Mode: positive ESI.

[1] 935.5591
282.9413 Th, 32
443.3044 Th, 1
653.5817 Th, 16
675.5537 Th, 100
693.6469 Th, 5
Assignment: Tentatively the lipid PI 40:5 (C49H85O13P, [M+Na]+). This scan alone may not settle the call. Confidence 0.67. RT = 50.5 min.
Fragment ions: 653.5817 C42H78NaO3+

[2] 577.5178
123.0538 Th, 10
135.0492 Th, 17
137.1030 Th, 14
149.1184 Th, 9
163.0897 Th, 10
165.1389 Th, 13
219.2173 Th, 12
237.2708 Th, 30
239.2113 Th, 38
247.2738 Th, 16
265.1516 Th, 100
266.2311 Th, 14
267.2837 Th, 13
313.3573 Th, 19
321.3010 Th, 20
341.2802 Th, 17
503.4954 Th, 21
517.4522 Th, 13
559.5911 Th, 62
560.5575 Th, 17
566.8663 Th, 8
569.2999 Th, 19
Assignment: Ion formula C37H69O4+; adduct and structure open. This scan alone may not settle the call. RT = 50.7 min

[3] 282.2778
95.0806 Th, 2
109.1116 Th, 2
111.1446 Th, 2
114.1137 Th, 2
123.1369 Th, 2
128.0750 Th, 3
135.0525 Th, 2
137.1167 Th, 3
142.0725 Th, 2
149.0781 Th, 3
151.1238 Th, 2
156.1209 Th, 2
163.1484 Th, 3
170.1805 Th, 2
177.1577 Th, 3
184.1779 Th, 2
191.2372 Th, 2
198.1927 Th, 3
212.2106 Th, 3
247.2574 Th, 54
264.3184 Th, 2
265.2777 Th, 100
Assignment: Ion formula C18H36NO+; adduct and structure open. This scan alone may not settle the call. RT = 51.0 min

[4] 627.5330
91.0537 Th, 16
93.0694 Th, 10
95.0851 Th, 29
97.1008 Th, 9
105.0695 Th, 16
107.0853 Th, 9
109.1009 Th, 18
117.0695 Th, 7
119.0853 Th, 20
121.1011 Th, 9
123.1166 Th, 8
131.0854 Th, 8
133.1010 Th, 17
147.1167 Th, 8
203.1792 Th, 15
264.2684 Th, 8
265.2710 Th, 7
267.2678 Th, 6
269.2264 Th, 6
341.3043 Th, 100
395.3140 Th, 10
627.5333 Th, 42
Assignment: Tentative composition C41H71O4+. RT = 51.0 min.
Fragment ions: 91.0537 C7H7+; 93.0694 C7H9+; 95.0851 C7H11+; 97.1008 C7H13+; 105.0695 C8H9+; 107.0853 C8H11+; 109.1009 C8H13+; 117.0695 C9H9+; 119.0853 C9H11+; 121.1011 C9H13+; 123.1166 C9H15+; 131.0854 C10H11+; 133.1010 C10H13+; 147.1167 C11H15+; 203.1792 C15H23+; 267.2678 C18H35O+; 269.2264 C20H29+; 341.3043 C21H41O3+; 395.3140 C24H43O4+; 627.5333 C41H71O4+ (precursor)

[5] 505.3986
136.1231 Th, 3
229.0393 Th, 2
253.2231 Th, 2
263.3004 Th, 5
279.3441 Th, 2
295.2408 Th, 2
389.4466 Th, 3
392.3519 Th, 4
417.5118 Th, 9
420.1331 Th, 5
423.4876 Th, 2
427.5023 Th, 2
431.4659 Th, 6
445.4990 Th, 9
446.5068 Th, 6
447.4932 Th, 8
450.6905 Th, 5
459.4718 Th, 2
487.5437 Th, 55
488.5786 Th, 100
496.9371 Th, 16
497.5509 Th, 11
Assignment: Likely siloxane background ion. This scan alone may not settle the call. Confidence 0.93. RT = 51.0 min

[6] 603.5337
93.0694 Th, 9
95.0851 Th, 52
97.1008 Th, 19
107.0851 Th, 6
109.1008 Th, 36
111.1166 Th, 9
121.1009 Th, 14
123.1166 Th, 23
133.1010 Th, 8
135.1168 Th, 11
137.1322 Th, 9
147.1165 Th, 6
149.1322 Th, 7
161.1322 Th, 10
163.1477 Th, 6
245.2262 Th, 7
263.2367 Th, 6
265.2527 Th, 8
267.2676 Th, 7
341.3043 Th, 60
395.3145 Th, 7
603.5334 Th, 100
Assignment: Likely formula C39H72O5 ([M+H-H2O]+, ion C39H71O4+). Class: Glycerolipids. Confidence 0.89. RT = 51.1 min.
Fragment ions: 93.0694 C7H9+; 95.0851 C7H11+; 97.1008 C7H13+; 107.0851 C8H11+; 109.1008 C8H13+; 111.1166 C8H15+; 121.1009 C9H13+; 123.1166 C9H15+; 133.1010 C10H13+; 135.1168 C10H15+; 137.1322 C10H17+; 147.1165 C11H15+; 149.1322 C11H17+; 161.1322 C12H17+; 163.1477 C12H19+; 245.2262 C18H29+; 263.2367 C18H31O+; 265.2527 C18H33O+; 267.2676 C18H35O+; 341.3043 C21H41O3+; 395.3145 C24H43O4+; 603.5334 C39H71O4+ (precursor)

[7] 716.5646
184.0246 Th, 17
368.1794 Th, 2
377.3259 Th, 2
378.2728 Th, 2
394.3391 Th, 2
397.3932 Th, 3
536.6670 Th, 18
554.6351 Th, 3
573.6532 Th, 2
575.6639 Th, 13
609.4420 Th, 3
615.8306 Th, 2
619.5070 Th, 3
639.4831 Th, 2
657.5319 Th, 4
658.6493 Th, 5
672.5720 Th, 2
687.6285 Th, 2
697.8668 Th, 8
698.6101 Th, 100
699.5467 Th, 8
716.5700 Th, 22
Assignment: Tentative composition C40H78NO9+. This scan alone may not settle the call. Much of the strong signal is not assigned to this ion. RT = 51.2 min

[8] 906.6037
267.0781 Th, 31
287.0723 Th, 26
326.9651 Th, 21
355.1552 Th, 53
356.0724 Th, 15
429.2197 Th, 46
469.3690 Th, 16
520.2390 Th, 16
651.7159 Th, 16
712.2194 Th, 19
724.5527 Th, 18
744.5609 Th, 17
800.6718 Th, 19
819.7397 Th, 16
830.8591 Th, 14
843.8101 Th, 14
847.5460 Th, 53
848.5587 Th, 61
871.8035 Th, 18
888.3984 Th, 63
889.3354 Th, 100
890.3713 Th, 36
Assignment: Tentative composition C47H89NO13P+. This scan alone may not settle the call. Much of the strong signal is not assigned to this ion. RT = 51.3 min

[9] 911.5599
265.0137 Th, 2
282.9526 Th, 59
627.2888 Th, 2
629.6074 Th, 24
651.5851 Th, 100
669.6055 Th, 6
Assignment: Probably PI 38:3, C47H85O13P, as [M+Na]+. This scan alone may not settle the call. Confidence 0.88. RT = 51.4 min.
Fragment ions: 629.6074 C39H81O5+

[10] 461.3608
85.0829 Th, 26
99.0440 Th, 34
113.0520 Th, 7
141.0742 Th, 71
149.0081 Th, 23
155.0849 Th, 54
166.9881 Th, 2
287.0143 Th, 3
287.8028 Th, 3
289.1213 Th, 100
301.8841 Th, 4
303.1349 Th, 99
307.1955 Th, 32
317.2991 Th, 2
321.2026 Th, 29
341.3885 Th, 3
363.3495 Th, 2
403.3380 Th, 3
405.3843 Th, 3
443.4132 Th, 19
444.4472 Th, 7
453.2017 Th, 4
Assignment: Ion formula C29H49O4+; adduct and structure open. This scan alone may not settle the call. Much of the strong signal is not assigned to this ion. RT = 51.5 min

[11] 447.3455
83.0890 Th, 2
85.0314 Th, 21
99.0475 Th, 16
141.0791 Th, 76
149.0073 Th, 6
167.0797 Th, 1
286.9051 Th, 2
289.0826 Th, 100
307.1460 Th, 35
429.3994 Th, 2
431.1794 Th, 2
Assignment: Tentative composition C28H47O4+. Much of the strong signal is not assigned to this ion. RT = 51.5 min

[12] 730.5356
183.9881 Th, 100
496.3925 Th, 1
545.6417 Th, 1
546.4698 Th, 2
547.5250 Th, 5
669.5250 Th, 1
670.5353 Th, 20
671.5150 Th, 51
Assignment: Tentative composition C40H77NO8P+. This scan alone may not settle the call. RT = 51.5 min

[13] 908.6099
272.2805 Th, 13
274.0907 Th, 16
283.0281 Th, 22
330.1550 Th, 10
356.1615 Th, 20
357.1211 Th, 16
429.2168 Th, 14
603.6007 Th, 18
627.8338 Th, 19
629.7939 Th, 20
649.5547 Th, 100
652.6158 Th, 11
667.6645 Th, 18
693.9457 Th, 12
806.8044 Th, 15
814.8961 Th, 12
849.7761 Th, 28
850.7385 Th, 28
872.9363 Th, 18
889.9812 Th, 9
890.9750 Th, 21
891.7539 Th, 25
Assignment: Tentative composition C47H89NO13P+. The selected precursor is its M+2 isotope peak. RT = 51.6 min

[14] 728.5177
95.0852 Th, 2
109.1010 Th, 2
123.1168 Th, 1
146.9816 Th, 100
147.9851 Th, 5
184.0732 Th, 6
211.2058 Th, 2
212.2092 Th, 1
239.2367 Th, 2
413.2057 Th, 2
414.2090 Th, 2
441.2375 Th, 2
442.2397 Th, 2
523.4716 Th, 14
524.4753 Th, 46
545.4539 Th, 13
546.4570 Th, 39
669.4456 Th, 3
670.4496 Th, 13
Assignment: Likely formula C38H76NO8P ([M+Na]+, ion C38H76NNaO8P+). This scan alone may not settle the call. Confidence 0.72. RT = 51.7 min.
Fragment ions: 146.9816 C2H5NaO4P+; 523.4716 C33H63O4+

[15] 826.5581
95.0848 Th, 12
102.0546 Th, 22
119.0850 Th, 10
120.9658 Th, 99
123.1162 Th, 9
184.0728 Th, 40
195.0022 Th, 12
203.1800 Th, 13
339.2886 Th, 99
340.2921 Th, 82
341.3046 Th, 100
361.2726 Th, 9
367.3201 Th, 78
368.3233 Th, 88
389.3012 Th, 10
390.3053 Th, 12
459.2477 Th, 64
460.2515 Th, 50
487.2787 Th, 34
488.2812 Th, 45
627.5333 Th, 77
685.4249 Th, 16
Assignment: Tentative composition C45H81NO10P+. This scan alone may not settle the call. RT = 51.8 min

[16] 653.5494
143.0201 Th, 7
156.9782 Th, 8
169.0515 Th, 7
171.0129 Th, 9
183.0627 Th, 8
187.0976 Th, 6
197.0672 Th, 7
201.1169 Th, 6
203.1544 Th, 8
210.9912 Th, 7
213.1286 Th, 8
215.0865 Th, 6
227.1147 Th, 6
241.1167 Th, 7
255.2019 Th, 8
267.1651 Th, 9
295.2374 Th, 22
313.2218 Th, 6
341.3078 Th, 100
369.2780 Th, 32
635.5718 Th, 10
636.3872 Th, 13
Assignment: Ion formula C43H73O4+; adduct and structure open. This scan alone may not settle the call. RT = 51.8 min

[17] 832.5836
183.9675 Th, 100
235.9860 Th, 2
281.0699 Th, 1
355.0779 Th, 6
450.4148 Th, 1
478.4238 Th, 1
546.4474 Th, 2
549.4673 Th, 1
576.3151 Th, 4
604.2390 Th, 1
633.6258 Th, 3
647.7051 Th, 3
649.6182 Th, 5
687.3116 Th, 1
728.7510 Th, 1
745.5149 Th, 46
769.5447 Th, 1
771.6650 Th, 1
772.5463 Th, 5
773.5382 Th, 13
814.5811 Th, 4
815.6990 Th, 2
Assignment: Tentative composition C48H83NO8P+. This scan alone may not settle the call. Much of the strong signal is not assigned to this ion. RT = 52.0 min

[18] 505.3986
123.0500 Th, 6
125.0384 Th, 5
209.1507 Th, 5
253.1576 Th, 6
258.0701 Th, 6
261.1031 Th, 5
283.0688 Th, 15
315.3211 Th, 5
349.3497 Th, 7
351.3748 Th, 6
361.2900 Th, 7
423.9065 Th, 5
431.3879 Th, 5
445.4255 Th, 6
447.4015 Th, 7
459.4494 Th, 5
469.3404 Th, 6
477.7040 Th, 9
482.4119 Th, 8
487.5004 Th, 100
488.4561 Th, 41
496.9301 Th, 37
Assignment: Tentative composition C30H53N2O4+. This scan alone may not settle the call. RT = 52.1 min

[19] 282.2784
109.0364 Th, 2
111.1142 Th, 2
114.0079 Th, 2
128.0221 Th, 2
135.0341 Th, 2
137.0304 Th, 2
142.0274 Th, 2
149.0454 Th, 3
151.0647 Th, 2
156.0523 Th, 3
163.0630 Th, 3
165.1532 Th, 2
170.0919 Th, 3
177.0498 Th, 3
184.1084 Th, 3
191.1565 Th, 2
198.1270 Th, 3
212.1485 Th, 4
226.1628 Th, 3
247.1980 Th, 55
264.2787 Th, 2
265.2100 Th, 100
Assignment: Tentative composition C18H36NO+. Much of the strong signal is not assigned to this ion. RT = 52.2 min

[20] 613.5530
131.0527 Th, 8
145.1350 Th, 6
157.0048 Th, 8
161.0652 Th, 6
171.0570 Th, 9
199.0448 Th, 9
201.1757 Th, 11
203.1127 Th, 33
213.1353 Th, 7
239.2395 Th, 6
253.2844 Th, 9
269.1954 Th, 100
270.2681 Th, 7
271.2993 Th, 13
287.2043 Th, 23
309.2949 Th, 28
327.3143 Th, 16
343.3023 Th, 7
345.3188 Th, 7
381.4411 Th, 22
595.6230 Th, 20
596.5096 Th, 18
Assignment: Tentative composition C41H73O3+. This scan alone may not settle the call. Much of the strong signal is not assigned to this ion. RT = 52.3 min

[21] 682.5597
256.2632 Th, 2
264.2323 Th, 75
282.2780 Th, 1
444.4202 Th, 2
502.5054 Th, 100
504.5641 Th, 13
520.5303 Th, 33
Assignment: Likely inorganic or metal-containing ion. Confidence 0.80. RT = 52.4 min

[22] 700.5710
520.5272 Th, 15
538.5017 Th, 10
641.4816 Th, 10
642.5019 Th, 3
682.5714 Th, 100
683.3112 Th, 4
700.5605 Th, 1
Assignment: Tentative composition C40H78NO8+. Much of the strong signal is not assigned to this ion. RT = 52.4 min

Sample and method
Organism or sample type: Homo sapiens
MS platform: LTQ Orbitrap Velos
Sample: method: lipidomics, positive mode; material: Calu-3 2B4 cells; time: 7 hours; treatment: MERS-CoV delta16 mutant infection
Title: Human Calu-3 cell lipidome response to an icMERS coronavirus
Tags: omics, lipidomics, MERS-CoV, CoronaMassKB
